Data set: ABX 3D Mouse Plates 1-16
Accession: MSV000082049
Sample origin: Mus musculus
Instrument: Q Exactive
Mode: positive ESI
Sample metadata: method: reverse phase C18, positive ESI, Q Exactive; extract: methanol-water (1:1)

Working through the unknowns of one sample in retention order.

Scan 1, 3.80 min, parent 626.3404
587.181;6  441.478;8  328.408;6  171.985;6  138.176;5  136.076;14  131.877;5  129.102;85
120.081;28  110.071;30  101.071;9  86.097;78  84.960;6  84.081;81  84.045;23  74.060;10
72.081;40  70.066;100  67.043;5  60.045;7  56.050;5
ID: Low-mass fragments fit 136.076 C8H10NO+, 129.102 C6H13N2O+, 120.081 C8H10N+, 110.071 C5H8N3+, 101.071 C4H9N2O+, 86.097 C5H12N+, 84.081 C5H10N+, 84.045 C4H6NO+, 74.060 C3H8NO+, 72.081 C4H10N+, 70.066 C4H8N+, 60.045 C2H6NO+, 56.050 C3H6N+. Formula: undetermined. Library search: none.

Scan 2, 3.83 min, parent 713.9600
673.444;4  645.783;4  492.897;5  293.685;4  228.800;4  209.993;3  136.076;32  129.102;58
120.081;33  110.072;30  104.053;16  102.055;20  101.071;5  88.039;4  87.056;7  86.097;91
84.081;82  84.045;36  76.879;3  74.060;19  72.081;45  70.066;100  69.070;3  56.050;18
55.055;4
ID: Low-mass fragments fit 136.076 C8H10NO+, 129.102 C6H13N2O+, 120.081 C8H10N+, 110.072 C5H8N3+, 102.055 C4H8NO2+, 101.071 C4H9N2O+, 87.056 C3H7N2O+, 86.097 C5H12N+, 84.081 C5H10N+, 84.045 C4H6NO+, 74.060 C3H8NO+, 72.081 C4H10N+, 70.066 C4H8N+, 56.050 C3H6N+. Formula: undetermined. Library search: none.

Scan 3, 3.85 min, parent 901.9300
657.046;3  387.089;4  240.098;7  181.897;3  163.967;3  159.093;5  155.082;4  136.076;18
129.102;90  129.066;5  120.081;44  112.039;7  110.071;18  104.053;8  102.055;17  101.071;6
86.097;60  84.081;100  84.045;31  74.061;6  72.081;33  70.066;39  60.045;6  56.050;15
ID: Low-mass fragments fit 136.076 C8H10NO+, 129.102 C6H13N2O+, 129.066 C5H9N2O2+, 120.081 C8H10N+, 112.039 C5H6NO2+, 110.071 C5H8N3+, 102.055 C4H8NO2+, 101.071 C4H9N2O+, 86.097 C5H12N+, 84.081 C5H10N+, 84.045 C4H6NO+, 74.061 C3H8NO+, 72.081 C4H10N+, 70.066 C4H8N+, 60.045 C2H6NO+, 56.050 C3H6N+. Formula: undetermined. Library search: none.

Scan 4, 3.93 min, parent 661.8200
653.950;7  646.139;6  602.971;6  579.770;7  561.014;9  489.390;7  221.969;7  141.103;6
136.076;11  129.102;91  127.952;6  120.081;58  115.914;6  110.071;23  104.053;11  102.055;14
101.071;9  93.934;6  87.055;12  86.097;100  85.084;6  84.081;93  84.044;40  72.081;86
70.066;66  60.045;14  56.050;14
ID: Low-mass fragments fit 141.103 C7H13N2O+, 136.076 C8H10NO+, 129.102 C6H13N2O+, 120.081 C8H10N+, 110.071 C5H8N3+, 102.055 C4H8NO2+, 101.071 C4H9N2O+, 87.055 C3H7N2O+, 86.097 C5H12N+, 84.081 C5H10N+, 84.044 C4H6NO+, 72.081 C4H10N+, 70.066 C4H8N+, 60.045 C2H6NO+, 56.050 C3H6N+. Formula: undetermined. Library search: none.

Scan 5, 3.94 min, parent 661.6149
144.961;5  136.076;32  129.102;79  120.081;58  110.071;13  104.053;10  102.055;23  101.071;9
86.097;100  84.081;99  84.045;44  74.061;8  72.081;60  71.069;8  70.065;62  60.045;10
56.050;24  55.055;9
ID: Low-mass fragments fit 136.076 C8H10NO+, 129.102 C6H13N2O+, 120.081 C8H10N+, 110.071 C5H8N3+, 102.055 C4H8NO2+, 101.071 C4H9N2O+, 86.097 C5H12N+, 84.081 C5H10N+, 84.045 C4H6NO+, 74.061 C3H8NO+, 72.081 C4H10N+, 70.065 C4H8N+, 60.045 C2H6NO+, 56.050 C3H6N+, 55.055 C4H7+. Formula: undetermined. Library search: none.

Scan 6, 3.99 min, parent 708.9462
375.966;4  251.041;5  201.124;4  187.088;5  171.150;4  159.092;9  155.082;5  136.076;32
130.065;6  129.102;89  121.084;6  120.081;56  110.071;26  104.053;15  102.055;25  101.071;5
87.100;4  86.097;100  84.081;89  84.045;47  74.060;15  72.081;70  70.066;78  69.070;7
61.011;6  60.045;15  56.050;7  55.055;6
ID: Low-mass fragments fit 159.092 C10H11N2+, 155.082 C7H11N2O2+, 136.076 C8H10NO+, 130.065 C9H8N+, 129.102 C6H13N2O+, 120.081 C8H10N+, 110.071 C5H8N3+, 102.055 C4H8NO2+, 86.097 C5H12N+, 84.081 C5H10N+, 84.045 C4H6NO+, 74.060 C3H8NO+, 72.081 C4H10N+, 70.066 C4H8N+, 69.070 C5H9+, 60.045 C2H6NO+, 56.050 C3H6N+, 55.055 C4H7+. Formula: undetermined. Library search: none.

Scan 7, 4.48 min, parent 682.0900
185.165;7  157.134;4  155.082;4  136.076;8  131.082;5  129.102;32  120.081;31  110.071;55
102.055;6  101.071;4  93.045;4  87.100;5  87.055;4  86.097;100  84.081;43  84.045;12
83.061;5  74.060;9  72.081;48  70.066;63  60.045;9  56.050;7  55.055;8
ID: Low-mass fragments fit 136.076 C8H10NO+, 131.082 C5H11N2O2+, 129.102 C6H13N2O+, 120.081 C8H10N+, 110.071 C5H8N3+, 102.055 C4H8NO2+, 86.097 C5H12N+, 84.081 C5H10N+, 84.045 C4H6NO+, 74.060 C3H8NO+, 72.081 C4H10N+, 70.066 C4H8N+, 60.045 C2H6NO+, 56.050 C3H6N+, 55.055 C4H7+. Formula: undetermined. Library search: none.

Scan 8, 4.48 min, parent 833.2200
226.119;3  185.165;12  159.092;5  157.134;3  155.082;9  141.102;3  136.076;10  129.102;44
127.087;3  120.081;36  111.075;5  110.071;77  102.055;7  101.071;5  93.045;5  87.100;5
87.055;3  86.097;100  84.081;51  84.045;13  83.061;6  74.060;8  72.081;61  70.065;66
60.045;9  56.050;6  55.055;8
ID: Low-mass fragments fit 155.082 C7H11N2O2+, 136.076 C8H10NO+, 129.102 C6H13N2O+, 120.081 C8H10N+, 110.071 C5H8N3+, 102.055 C4H8NO2+, 101.071 C4H9N2O+, 86.097 C5H12N+, 84.081 C5H10N+, 84.045 C4H6NO+, 83.061 C4H7N2+, 74.060 C3H8NO+, 72.081 C4H10N+, 70.065 C4H8N+, 60.045 C2H6NO+, 56.050 C3H6N+, 55.055 C4H7+. Formula: undetermined. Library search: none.

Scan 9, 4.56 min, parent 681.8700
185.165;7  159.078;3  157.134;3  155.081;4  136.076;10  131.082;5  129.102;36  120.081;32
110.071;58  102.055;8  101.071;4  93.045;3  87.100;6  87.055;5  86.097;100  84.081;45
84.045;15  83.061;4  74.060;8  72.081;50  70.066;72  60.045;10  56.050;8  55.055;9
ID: Low-mass fragments fit 136.076 C8H10NO+, 131.082 C5H11N2O2+, 129.102 C6H13N2O+, 120.081 C8H10N+, 110.071 C5H8N3+, 102.055 C4H8NO2+, 87.055 C3H7N2O+, 86.097 C5H12N+, 84.081 C5H10N+, 84.045 C4H6NO+, 74.060 C3H8NO+, 72.081 C4H10N+, 70.066 C4H8N+, 60.045 C2H6NO+, 56.050 C3H6N+, 55.055 C4H7+. Formula: undetermined. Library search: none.

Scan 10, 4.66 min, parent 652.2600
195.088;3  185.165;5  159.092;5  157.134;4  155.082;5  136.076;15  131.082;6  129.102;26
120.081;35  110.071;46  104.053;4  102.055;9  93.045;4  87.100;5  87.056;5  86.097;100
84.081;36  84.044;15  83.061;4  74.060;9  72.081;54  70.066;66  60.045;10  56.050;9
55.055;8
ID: Low-mass fragments fit 155.082 C7H11N2O2+, 136.076 C8H10NO+, 131.082 C5H11N2O2+, 129.102 C6H13N2O+, 120.081 C8H10N+, 110.071 C5H8N3+, 102.055 C4H8NO2+, 87.056 C3H7N2O+, 86.097 C5H12N+, 84.081 C5H10N+, 84.044 C4H6NO+, 74.060 C3H8NO+, 72.081 C4H10N+, 70.066 C4H8N+, 60.045 C2H6NO+, 56.050 C3H6N+, 55.055 C4H7+. Formula: undetermined. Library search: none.

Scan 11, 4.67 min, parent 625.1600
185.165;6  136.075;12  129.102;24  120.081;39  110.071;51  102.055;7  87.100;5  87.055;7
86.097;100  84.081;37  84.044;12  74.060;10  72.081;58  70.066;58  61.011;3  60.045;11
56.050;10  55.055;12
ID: Low-mass fragments fit 129.102 C6H13N2O+, 120.081 C8H10N+, 110.071 C5H8N3+, 102.055 C4H8NO2+, 87.055 C3H7N2O+, 86.097 C5H12N+, 84.081 C5H10N+, 84.044 C4H6NO+, 74.060 C3H8NO+, 72.081 C4H10N+, 70.066 C4H8N+, 60.045 C2H6NO+, 56.050 C3H6N+, 55.055 C4H7+. Formula: undetermined. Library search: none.

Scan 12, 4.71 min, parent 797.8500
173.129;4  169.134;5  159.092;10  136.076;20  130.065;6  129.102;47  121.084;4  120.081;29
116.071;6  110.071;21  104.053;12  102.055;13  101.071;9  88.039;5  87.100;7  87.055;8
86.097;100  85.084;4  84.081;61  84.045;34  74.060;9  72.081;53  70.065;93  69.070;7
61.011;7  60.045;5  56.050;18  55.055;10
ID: Low-mass fragments fit 169.134 C9H17N2O+, 159.092 C10H11N2+, 136.076 C8H10NO+, 130.065 C9H8N+, 129.102 C6H13N2O+, 120.081 C8H10N+, 116.071 C5H10NO2+, 110.071 C5H8N3+, 102.055 C4H8NO2+, 101.071 C4H9N2O+, 87.055 C3H7N2O+, 86.097 C5H12N+, 84.081 C5H10N+, 84.045 C4H6NO+, 74.060 C3H8NO+, 72.081 C4H10N+, 70.065 C4H8N+, 69.070 C5H9+, 60.045 C2H6NO+, 56.050 C3H6N+, 55.055 C4H7+. Formula: undetermined. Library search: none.

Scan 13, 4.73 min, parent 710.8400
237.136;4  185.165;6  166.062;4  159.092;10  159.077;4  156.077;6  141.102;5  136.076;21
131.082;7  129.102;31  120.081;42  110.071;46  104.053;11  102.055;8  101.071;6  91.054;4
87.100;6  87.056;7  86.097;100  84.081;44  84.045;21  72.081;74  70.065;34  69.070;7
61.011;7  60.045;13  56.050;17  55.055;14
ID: Low-mass fragments fit 159.092 C10H11N2+, 156.077 C6H10N3O2+, 136.076 C8H10NO+, 131.082 C5H11N2O2+, 129.102 C6H13N2O+, 120.081 C8H10N+, 110.071 C5H8N3+, 102.055 C4H8NO2+, 101.071 C4H9N2O+, 87.056 C3H7N2O+, 86.097 C5H12N+, 84.081 C5H10N+, 84.045 C4H6NO+, 72.081 C4H10N+, 70.065 C4H8N+, 69.070 C5H9+, 60.045 C2H6NO+, 56.050 C3H6N+, 55.055 C4H7+. Formula: undetermined. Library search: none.

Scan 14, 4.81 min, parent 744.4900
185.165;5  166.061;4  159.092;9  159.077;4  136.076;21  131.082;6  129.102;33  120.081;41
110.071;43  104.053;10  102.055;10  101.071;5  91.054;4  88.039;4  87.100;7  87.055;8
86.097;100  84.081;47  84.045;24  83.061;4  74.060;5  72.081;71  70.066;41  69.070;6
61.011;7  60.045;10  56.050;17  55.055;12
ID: Low-mass fragments fit 159.092 C10H11N2+, 136.076 C8H10NO+, 131.082 C5H11N2O2+, 129.102 C6H13N2O+, 120.081 C8H10N+, 110.071 C5H8N3+, 102.055 C4H8NO2+, 87.055 C3H7N2O+, 86.097 C5H12N+, 84.081 C5H10N+, 84.045 C4H6NO+, 72.081 C4H10N+, 70.066 C4H8N+, 69.070 C5H9+, 60.045 C2H6NO+, 56.050 C3H6N+, 55.055 C4H7+. Formula: undetermined. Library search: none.

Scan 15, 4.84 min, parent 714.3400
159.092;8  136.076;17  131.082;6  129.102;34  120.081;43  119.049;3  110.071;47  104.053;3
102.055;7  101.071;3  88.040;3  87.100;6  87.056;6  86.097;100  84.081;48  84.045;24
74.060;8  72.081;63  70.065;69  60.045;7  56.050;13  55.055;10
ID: Low-mass fragments fit 159.092 C10H11N2+, 136.076 C8H10NO+, 131.082 C5H11N2O2+, 129.102 C6H13N2O+, 120.081 C8H10N+, 110.071 C5H8N3+, 102.055 C4H8NO2+, 87.056 C3H7N2O+, 86.097 C5H12N+, 84.081 C5H10N+, 84.045 C4H6NO+, 74.060 C3H8NO+, 72.081 C4H10N+, 70.065 C4H8N+, 60.045 C2H6NO+, 56.050 C3H6N+, 55.055 C4H7+. Formula: undetermined. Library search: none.

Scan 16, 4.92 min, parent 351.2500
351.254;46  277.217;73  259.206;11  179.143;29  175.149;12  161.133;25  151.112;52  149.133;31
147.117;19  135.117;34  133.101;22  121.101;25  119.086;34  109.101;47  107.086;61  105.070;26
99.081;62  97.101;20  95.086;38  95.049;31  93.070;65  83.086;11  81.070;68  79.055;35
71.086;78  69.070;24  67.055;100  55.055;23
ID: Low-mass fragments fit 151.112 C10H15O+, 149.133 C11H17+, 147.117 C11H15+, 135.117 C10H15+, 133.101 C10H13+, 121.101 C9H13+, 119.086 C9H11+, 109.101 C8H13+, 107.086 C8H11+, 105.070 C8H9+, 99.081 C6H11O+, 97.101 C7H13+, 95.086 C7H11+, 95.049 C6H7O+, 93.070 C7H9+, 83.086 C6H11+, 81.070 C6H9+, 79.055 C6H7+, 71.086 C5H11+, 69.070 C5H9+, 67.055 C5H7+, 55.055 C4H7+. Formula: undetermined. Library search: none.

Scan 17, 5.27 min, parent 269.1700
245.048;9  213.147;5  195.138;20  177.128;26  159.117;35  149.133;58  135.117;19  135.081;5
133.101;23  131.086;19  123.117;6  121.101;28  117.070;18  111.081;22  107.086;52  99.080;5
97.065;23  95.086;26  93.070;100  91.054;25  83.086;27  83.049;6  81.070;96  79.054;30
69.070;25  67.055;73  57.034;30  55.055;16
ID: Low-mass fragments fit 149.133 C11H17+, 135.117 C10H15+, 135.081 C9H11O+, 133.101 C10H13+, 123.117 C9H15+, 121.101 C9H13+, 111.081 C7H11O+, 107.086 C8H11+, 97.065 C6H9O+, 95.086 C7H11+, 93.070 C7H9+, 91.054 C7H7+, 83.086 C6H11+, 83.049 C5H7O+, 81.070 C6H9+, 79.054 C6H7+, 69.070 C5H9+, 67.055 C5H7+, 57.034 C3H5O+, 55.055 C4H7+. Formula: undetermined. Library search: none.

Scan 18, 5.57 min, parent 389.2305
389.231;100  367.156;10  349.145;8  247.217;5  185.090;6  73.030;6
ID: Composition C21H34NaO5+; not identified further. Another ion of the same compound would help confirm this.

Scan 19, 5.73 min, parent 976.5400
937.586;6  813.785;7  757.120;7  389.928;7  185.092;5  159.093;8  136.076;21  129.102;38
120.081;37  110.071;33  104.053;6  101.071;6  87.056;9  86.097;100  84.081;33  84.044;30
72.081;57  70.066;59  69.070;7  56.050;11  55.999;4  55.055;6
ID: Low-mass fragments fit 136.076 C8H10NO+, 129.102 C6H13N2O+, 120.081 C8H10N+, 110.071 C5H8N3+, 101.071 C4H9N2O+, 87.056 C3H7N2O+, 86.097 C5H12N+, 84.081 C5H10N+, 84.044 C4H6NO+, 72.081 C4H10N+, 70.066 C4H8N+, 69.070 C5H9+, 56.050 C3H6N+, 55.055 C4H7+. Formula: undetermined. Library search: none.
